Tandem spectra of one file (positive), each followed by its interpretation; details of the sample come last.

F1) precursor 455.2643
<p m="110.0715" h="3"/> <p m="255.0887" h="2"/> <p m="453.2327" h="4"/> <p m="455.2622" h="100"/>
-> Best ion formula, uncertain: C22H40NaO8+. A better scan would help confirm this. Retention time: 183 s.

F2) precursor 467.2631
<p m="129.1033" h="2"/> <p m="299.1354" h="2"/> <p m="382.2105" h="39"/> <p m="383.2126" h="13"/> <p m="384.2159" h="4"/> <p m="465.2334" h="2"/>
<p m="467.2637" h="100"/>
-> Best ion formula, uncertain: C24H36N4NaO4+. (p = 0.56). Retention time: 196 s.
Chance of each structure for C24H36N4O4 [M+Na]+: CCCNC(=O)N(C)CC1Oc2ncc(C3=CCCC3)cc2C(=O)N(C(C)CO)CC1C, p=0.07; CC(C)NC(=O)N1CCC(CC(=O)O)C(CCN2CC3CC(C2)c2cccc(=O)n2C3)C1, p=0.04; none of these, p=0.89

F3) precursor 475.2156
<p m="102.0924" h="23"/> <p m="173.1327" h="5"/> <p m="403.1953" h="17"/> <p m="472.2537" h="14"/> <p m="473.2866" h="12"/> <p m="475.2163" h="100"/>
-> Fragments with one fitting formula: 173.1327 C13H17+, 102.0924 C5H12NO+. Retention time: 225 s.

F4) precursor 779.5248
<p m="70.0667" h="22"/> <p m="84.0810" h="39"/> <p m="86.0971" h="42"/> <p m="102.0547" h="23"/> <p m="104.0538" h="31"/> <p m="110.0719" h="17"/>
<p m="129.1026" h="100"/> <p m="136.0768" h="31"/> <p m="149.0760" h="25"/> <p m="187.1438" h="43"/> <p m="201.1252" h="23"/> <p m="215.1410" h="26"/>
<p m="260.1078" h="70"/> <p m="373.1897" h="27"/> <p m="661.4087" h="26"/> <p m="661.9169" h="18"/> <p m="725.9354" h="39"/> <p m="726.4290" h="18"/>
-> Fragments with one fitting formula: 136.0768 C8H10NO+, 102.0547 C4H8NO2+, 86.0971 C5H12N+, 84.0810 C5H10N+. Retention time: 237 s.

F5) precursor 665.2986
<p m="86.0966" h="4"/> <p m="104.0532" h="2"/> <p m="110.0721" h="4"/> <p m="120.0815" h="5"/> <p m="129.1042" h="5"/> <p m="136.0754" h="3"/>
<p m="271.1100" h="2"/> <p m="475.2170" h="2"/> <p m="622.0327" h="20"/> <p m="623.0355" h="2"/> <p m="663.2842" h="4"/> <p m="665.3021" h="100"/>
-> Fragments with one fitting formula: 120.0815 C8H10N+, 86.0966 C5H12N+. Retention time: 237 s.

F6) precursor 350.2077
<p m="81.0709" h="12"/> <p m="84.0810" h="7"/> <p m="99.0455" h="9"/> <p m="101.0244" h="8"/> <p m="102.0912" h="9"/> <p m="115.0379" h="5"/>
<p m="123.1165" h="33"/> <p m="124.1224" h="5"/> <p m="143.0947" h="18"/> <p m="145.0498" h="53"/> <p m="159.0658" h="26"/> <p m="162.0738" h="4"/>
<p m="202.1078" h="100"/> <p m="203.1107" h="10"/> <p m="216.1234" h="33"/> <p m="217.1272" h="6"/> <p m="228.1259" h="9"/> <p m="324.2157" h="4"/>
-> Likely formula C18H27N3O4 ([M+H]+, ion C18H28N3O4+). A better scan would help confirm this. (p = 0.73). Retention time: 190 s.
Chance of each structure for C18H27N3O4 [M+H]+: Leu-Ala-Phe, CC(C)CC(N)C(=O)NC(C)C(=O)NC(Cc1ccccc1)C(=O)O, p=0.06; Phe-Ala-Ile, CCC(C)C(NC(=O)C(C)NC(=O)C(N)Cc1ccccc1)C(=O)O, p=0.06; Phe-Ile-Ala, CCC(C)C(NC(=O)C(N)Cc1ccccc1)C(=O)NC(C)C(=O)O, p=0.04; Ala-Phe-Leu, CC(C)CC(NC(=O)C(Cc1ccccc1)NC(=O)C(C)N)C(=O)O, p=0.04; Phe-Leu-Ala, CC(C)CC(NC(=O)C(N)Cc1ccccc1)C(=O)NC(C)C(=O)O, p=0.04; none of these, p=0.76

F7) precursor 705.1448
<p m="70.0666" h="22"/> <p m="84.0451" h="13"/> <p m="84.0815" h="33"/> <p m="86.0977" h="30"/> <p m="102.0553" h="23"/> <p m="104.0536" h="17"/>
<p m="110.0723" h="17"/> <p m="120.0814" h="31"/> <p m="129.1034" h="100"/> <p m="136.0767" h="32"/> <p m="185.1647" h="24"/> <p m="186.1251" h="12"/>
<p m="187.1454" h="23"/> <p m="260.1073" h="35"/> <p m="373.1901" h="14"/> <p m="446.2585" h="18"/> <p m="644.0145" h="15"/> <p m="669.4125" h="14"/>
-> Fragments with one fitting formula: 136.0767 C8H10NO+, 129.1034 C6H13N2O+, 120.0814 C8H10N+, 86.0977 C5H12N+, 84.0815 C5H10N+. Retention time: 238 s.

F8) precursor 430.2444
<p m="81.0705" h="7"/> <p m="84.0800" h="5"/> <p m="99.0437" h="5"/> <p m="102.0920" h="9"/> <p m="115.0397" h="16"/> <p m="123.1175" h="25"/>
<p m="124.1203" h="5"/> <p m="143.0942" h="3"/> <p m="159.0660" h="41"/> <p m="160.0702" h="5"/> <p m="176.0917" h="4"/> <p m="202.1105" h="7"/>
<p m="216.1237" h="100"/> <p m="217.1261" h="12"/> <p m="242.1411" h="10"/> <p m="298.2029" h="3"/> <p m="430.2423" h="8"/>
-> Main product ions: 242.1411 C12H20NO4+, 216.1237 C10H18NO4+, 159.0660 C7H11O4+, 123.1175 C9H15+, 115.0397 C5H7O3+, 102.0920 C5H12NO+. [M+H]+ of C21H35NO8, probably COC(=O)CCC(=O)OCCN1C(C)(C)CC(OC(=O)CCC(=O)OC)CC1(C)C. Class: Carboxylic acids and derivatives. (p = 0.78). Retention time: 204 s.
Chance of each structure for C21H35NO8 [M+H]+: COC(=O)CCC(=O)OCCN1C(C)(C)CC(OC(=O)CCC(=O)OC)CC1(C)C, p=0.78; none of these, p=0.22

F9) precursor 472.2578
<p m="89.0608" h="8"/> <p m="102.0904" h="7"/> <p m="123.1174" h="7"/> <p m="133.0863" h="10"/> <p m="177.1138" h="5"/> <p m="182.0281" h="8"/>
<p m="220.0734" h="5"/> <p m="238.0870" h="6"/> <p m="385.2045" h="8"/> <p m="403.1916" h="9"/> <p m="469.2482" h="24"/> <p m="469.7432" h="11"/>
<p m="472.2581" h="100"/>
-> Fragments with one fitting formula: 123.1174 C9H15+, 89.0608 C4H9O2+. Retention time: 227 s.

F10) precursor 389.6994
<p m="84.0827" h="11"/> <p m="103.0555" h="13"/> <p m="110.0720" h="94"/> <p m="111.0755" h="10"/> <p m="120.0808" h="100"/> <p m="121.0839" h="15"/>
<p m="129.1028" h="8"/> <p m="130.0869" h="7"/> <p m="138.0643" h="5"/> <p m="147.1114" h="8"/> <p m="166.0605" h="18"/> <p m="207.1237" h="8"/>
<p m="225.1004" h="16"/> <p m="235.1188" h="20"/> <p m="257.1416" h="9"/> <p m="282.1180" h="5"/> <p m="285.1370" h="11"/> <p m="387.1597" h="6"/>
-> Fragments with one fitting formula: 120.0808 C8H10N+, 103.0555 C8H7+. Retention time: 182 s.

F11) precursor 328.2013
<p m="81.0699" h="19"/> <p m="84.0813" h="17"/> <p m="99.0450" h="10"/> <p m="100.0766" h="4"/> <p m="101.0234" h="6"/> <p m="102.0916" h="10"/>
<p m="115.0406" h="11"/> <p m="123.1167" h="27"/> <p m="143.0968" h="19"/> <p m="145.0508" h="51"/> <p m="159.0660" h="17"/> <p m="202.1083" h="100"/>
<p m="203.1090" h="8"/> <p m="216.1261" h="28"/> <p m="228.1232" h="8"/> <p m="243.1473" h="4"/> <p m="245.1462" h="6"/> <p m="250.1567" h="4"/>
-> Fragments with one fitting formula: 123.1167 C9H15+, 101.0234 C4H5O3+, 99.0450 C5H7O2+, 84.0813 C5H10N+, 81.0699 C6H9+. Retention time: 193 s.

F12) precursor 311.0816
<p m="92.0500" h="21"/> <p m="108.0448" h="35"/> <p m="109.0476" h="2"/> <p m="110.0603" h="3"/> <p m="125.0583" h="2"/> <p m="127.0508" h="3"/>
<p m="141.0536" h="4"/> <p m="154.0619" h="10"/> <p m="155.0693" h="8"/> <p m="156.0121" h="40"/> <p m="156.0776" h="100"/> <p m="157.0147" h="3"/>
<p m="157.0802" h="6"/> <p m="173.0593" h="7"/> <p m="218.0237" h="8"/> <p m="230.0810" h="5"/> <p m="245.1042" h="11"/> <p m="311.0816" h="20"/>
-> Fragment formulas: 156.0776 C6H10N3O2+, 156.0121 C6H6NO2S+. [M+H]+ of C12H14N4O4S, probably Sulfadimethoxine, COc1cc(NS(=O)(=O)c2ccc(N)cc2)nc(OC)n1. Class: Benzene and substituted derivatives. (p = 0.79). Retention time: 229 s.
Chance of each structure for C12H14N4O4S [M+H]+: Sulfadimethoxine, COc1cc(NS(=O)(=O)c2ccc(N)cc2)nc(OC)n1, p=0.79; sulphamoprine, COc1cc(OC)nc(NS(=O)(=O)c2ccc(N)cc2)n1, p=0.09; Sulfadoxine, COc1ncnc(NS(=O)(=O)c2ccc(N)cc2)c1OC, p=0.05; none of these, p=0.07

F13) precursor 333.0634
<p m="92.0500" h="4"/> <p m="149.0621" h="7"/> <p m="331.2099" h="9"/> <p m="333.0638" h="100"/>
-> Best ion formula, uncertain: C12H14N4NaO4S+. Class: Benzene and substituted derivatives. A better scan would help confirm this. (p = 0.88). Retention time: 229 s.

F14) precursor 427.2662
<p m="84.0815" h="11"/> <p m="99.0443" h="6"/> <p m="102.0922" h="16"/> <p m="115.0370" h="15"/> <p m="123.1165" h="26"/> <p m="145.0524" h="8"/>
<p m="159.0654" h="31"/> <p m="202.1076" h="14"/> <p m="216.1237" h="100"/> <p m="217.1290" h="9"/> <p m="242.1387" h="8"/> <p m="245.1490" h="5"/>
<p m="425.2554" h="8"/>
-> Fragments with one fitting formula: 123.1165 C9H15+, 102.0922 C5H12NO+, 84.0815 C5H10N+. Retention time: 205 s.

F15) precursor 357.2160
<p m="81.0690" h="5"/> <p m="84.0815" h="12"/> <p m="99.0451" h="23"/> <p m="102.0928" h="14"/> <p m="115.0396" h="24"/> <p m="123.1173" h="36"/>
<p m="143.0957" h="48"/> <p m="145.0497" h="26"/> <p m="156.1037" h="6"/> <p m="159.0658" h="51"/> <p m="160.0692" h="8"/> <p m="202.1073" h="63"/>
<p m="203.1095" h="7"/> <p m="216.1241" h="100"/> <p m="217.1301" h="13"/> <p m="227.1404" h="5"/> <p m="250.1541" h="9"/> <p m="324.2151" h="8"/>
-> Reads as magnesium adduct ion (MgC17H34N2O2Cl+). (p = 0.51). Retention time: 206 s.

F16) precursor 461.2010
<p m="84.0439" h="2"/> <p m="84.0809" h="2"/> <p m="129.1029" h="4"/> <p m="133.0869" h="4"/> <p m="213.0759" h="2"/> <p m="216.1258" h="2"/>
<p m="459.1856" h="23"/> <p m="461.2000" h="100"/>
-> Fragments with one fitting formula: 133.0869 C6H13O3+, 84.0809 C5H10N+, 84.0439 C4H6NO+. Retention time: 186 s.

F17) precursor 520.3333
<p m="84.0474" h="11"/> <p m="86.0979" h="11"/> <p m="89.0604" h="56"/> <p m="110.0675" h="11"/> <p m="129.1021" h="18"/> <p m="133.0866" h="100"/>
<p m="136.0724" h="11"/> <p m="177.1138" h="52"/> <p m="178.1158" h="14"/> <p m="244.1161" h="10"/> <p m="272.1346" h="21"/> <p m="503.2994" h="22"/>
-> Composition C22H50NO12+; not identified further. A better scan would help confirm this. (p = 0.97). Retention time: 192 s.

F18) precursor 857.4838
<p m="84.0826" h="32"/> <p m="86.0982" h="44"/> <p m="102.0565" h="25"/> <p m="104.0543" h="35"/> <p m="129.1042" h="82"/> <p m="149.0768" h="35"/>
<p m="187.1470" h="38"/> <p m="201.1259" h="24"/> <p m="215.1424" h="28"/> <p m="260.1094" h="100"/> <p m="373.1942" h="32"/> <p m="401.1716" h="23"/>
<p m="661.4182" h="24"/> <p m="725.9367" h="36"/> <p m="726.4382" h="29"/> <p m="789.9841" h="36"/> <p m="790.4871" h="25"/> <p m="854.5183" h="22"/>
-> Unassigned. Retention time: 236 s.

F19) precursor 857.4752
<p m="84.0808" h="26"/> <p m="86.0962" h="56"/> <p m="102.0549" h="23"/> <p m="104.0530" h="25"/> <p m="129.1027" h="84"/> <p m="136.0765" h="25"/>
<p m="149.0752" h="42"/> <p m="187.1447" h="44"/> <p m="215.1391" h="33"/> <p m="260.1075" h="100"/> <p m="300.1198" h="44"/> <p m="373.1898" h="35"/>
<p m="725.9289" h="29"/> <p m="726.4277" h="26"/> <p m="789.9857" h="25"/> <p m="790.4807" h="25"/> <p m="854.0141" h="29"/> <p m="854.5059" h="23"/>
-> Fragments with one fitting formula: 136.0765 C8H10NO+, 102.0549 C4H8NO2+, 86.0962 C5H12N+, 84.0808 C5H10N+. Retention time: 238 s.

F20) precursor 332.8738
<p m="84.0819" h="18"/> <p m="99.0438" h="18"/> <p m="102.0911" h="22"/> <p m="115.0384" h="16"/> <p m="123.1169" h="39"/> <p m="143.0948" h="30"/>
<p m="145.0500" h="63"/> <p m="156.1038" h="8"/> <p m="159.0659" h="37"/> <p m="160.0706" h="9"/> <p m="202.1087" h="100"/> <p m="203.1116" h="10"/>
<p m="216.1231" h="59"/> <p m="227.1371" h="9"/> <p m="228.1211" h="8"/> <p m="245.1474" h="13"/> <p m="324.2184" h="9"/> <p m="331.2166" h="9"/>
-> Fragments with one fitting formula: 123.1169 C9H15+, 84.0819 C5H10N+. Retention time: 205 s.

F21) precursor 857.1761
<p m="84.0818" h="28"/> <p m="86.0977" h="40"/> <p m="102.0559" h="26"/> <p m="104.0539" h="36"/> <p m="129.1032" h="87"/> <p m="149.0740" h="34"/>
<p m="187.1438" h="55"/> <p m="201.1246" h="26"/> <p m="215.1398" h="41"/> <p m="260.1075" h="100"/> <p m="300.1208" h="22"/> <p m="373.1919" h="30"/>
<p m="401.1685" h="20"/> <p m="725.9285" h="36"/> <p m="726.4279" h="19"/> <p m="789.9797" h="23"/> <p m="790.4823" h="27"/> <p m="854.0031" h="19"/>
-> Fragments with one fitting formula: 129.1032 C6H13N2O+, 102.0559 C4H8NO2+, 86.0977 C5H12N+, 84.0818 C5H10N+. Retention time: 237 s.

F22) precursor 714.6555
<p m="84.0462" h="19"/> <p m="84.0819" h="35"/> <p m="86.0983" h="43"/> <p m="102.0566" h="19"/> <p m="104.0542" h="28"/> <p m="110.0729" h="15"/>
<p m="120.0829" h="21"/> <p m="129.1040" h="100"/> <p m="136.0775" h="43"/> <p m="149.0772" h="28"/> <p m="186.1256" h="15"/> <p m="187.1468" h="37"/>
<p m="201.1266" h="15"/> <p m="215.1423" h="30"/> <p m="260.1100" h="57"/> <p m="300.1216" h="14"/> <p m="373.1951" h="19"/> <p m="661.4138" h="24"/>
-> Fragments with one fitting formula: 84.0819 C5H10N+. Retention time: 236 s.

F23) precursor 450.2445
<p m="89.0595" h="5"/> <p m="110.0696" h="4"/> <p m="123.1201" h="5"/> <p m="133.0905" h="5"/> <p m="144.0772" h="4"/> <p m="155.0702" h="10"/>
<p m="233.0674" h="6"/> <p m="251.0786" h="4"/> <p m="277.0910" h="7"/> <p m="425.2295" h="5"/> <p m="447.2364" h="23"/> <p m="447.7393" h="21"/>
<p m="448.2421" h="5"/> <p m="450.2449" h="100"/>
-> Fragments with one fitting formula: 144.0772 C5H10N3O2+, 89.0595 C4H9O2+. Retention time: 224 s.

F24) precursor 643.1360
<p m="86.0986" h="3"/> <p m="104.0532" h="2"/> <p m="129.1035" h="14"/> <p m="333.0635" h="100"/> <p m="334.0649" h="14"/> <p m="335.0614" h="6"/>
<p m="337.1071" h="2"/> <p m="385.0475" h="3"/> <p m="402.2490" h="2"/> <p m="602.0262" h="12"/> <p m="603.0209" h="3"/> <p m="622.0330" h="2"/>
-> Best ion formula, uncertain: C24H28N8NaO8S2+. (p = 0.79). Retention time: 232 s.

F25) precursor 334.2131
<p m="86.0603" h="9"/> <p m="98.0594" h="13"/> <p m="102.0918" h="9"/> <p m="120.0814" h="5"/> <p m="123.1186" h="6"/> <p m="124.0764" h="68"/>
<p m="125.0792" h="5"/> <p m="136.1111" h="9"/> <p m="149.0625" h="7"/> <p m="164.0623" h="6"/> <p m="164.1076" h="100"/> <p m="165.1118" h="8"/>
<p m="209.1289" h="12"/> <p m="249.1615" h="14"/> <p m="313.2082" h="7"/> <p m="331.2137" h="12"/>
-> Assigned ions: 249.1615 C14H21N2O2+, 209.1289 C11H17N2O2+, 164.1076 C10H14NO+, 124.0764 C7H10NO+. Likely formula C18H27N3O3 ([M+H]+, ion C18H28N3O3+). (p = 0.89). Retention time: 179 s.
Chance of each structure for C18H27N3O3 [M+H]+: O=C1CCCN1C=CCC(CCN1CCCC1=O)N1CCCC1=O (in silico), p=0.07; O=C1CCCN1C1CC(N2CCCC2=O)CC(N2CCCC2=O)C1 (in silico), p=0.03; none of these, p=0.90

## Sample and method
Species: Mus musculus
Acquired on: impact
Preparation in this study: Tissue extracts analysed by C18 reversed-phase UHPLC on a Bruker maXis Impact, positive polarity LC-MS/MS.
Run details: material: uterus; method: C18 RP-UHPLC positive maXis Impact
